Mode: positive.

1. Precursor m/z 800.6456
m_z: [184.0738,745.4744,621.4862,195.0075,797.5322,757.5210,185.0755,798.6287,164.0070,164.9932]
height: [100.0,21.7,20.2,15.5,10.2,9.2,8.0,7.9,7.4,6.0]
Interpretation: Ion C46H91NO7P+, likely [M+H]+ of C46H90NO7P; structure open. Class: Glycerophospholipids. A better scan would help confirm this. Confidence 0.89. It comes off at 10.9 min.
Assigned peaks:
m/z 164.9932 C4H6O5P+
m/z 621.4862 C34H70O7P+

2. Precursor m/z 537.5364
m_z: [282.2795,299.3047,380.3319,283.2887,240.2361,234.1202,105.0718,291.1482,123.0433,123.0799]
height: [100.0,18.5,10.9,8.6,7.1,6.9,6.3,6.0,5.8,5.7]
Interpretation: Ion formula probably C34H69N2O2+. Confidence 0.51. It comes off at 11.0 min.
Assigned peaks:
m/z 123.0433 C7H7O2+
m/z 123.0799 C8H11O+
m/z 282.2795 C18H36NO+
m/z 299.3047 C18H39N2O+
Ranked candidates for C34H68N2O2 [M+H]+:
N-[2-(hexadecanoylamino)ethyl]hexadecanamide, CCCCCCCCCCCCCCCC(=O)NCCNC(=O)CCCCCCCCCCCCCCC 0.44
something else 0.56

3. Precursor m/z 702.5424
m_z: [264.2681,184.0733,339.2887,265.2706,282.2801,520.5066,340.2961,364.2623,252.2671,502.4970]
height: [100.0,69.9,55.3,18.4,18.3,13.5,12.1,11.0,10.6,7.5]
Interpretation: Ion formula probably C39H77NO7P+. Class: Glycerophospholipids. Confidence 0.79. It comes off at 11.0 min.
Assigned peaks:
m/z 252.2671 C17H34N+
m/z 264.2681 C18H34N+
m/z 282.2801 C18H36NO+
m/z 339.2887 C21H39O3+
m/z 502.4970 C34H64NO+
m/z 520.5066 C34H66NO2+

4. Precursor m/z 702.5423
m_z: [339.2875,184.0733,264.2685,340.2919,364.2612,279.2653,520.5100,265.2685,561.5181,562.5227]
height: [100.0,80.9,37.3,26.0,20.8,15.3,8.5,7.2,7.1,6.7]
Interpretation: Ion formula probably C39H77NO7P+. Confidence 0.79. It comes off at 11.0 min.
Assigned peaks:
m/z 264.2685 C18H34N+
m/z 279.2653 C19H35O+
m/z 339.2875 C21H39O3+
m/z 520.5100 C34H66NO2+

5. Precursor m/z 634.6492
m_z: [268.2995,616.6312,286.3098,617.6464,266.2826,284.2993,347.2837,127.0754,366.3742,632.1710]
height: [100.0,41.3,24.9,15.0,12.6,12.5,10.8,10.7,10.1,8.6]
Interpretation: Ion C42H84NO2+, likely [M+H]+ of C42H83NO2; structure open. Confidence 0.79. It comes off at 11.0 min.
Assigned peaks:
m/z 127.0754 C7H11O2+
m/z 266.2826 C18H36N+
m/z 268.2995 C18H38N+
m/z 286.3098 C18H40NO+
m/z 366.3742 C24H48NO+

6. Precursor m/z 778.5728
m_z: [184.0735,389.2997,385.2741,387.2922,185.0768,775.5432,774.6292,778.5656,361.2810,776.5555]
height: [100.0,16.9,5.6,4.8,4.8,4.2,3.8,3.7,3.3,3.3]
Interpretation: Ion formula probably C45H81NO7P+. Confidence 0.80. It comes off at 11.1 min.
Assigned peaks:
m/z 385.2741 C25H37O3+
m/z 778.5656 C45H81NO7P+ (precursor)

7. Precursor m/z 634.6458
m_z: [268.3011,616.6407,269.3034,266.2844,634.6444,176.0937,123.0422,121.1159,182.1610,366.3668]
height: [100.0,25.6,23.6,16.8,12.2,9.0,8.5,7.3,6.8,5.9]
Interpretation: Ion C42H84NO2+, likely [M+H]+ of C42H83NO2; structure open. A better scan would help confirm this. Confidence 0.74. It comes off at 11.1 min.
Assigned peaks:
m/z 266.2844 C18H36N+
m/z 268.3011 C18H38N+
m/z 616.6407 C42H82NO+ loss of H2O
m/z 634.6444 C42H84NO2+ (precursor)

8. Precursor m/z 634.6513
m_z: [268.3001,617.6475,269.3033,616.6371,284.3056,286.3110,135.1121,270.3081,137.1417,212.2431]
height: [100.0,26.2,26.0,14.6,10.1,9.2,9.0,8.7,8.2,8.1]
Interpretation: Ion C42H84NO2+, likely [M+H]+ of C42H83NO2; structure open. Confidence 0.73. It comes off at 11.1 min.
Assigned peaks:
m/z 268.3001 C18H38N+
m/z 286.3110 C18H40NO+
m/z 616.6371 C42H82NO+ loss of H2O

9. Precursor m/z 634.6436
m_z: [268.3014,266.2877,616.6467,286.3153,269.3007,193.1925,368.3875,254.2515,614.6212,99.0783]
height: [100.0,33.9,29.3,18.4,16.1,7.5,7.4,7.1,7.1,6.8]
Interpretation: Ion C42H84NO2+, likely [M+H]+ of C42H83NO2; structure open. A better scan would help confirm this. Confidence 0.75. It comes off at 11.2 min.
Assigned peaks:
m/z 268.3014 C18H38N+
m/z 368.3875 C24H50NO+

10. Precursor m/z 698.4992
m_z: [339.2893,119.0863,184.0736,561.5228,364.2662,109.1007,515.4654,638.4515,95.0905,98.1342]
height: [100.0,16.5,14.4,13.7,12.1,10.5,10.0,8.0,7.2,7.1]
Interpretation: Ion formula probably C42H68NO7+. A better scan would help confirm this. Confidence 0.75. It comes off at 11.3 min.
Assigned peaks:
m/z 109.1007 C8H13+
m/z 119.0863 C9H11+
m/z 339.2893 C21H39O3+
m/z 364.2662 C18H38NO6+

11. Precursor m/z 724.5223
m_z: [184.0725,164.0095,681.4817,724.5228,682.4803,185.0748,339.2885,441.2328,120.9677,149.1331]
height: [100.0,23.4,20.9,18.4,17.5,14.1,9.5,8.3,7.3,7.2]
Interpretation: Composition C41H75NO7P+; not identified further. Class: Glycerophospholipids. A better scan would help confirm this. Confidence 0.93. It comes off at 11.4 min.
Assigned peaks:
m/z 120.9677 C2H2O4P+
m/z 149.1331 C11H17+
m/z 164.0095 C4H7NO4P+
m/z 339.2885 C21H39O3+
m/z 681.4817 C39H70O7P+ loss of C2H5N
m/z 682.4803 C38H69NO7P+ loss of C3H6
m/z 724.5228 C41H75NO7P+ (precursor)

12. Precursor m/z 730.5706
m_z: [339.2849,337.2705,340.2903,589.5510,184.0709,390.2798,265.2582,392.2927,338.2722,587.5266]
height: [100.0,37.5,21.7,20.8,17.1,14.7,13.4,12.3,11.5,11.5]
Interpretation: Composition C41H81NO7P+; not identified further. It comes off at 11.4 min.

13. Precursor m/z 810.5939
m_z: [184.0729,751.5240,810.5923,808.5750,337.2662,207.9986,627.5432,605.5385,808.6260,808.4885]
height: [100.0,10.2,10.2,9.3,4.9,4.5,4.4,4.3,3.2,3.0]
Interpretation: Probably PC 38:4, C46H84NO8P, as [M+H]+. Confidence 0.75. It comes off at 11.4 min.
Assigned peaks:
m/z 207.9986 C5H7NO6P+
m/z 751.5240 C43H76O8P+ loss of C3H9N
m/z 810.5923 C46H85NO8P+ (precursor)

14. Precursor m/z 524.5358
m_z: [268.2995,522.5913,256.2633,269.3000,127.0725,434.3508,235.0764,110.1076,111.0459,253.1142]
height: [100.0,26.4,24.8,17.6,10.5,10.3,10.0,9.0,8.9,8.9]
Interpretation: Ion C34H70NO2+, likely [M+H]+ of C34H69NO2; structure open. A better scan would help confirm this. Confidence 0.92. It comes off at 11.4 min.
Assigned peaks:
m/z 256.2633 C16H34NO+
m/z 268.2995 C18H38N+
Ranked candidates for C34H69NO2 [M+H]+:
N-[(2S,3R)-3-hydroxyoctadecan-2-yl]hexadecanamide, CCCCCCCCCCCCCCCC(=O)NC(C)C(O)CCCCCCCCCCCCCCC 0.11
something else 0.89

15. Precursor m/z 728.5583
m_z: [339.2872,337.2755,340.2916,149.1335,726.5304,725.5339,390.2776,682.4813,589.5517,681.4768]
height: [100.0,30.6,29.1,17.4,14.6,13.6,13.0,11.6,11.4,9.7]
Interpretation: A weak lead: PE O-36:3, C41H78NO7P, [M+H]+. Confidence 0.50. It comes off at 11.4 min.
Assigned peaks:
m/z 149.1335 C11H17+
m/z 339.2872 C21H39O3+
m/z 589.5517 C39H73O3+

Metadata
Organism: Homo sapiens
Instrument: maXis
Preparation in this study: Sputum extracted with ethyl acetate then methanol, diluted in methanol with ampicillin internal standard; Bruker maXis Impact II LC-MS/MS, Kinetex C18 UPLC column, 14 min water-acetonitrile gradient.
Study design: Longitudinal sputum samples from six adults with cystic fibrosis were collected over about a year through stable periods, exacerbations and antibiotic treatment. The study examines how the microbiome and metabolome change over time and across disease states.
Clinical group: cystic fibrosis
Extract: ethyl acetate and methanol
Method: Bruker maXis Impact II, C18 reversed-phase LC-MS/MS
Material: sputum
Title: Longitudinal CF Sputum Samples
Keywords: Cystic Fibrosis
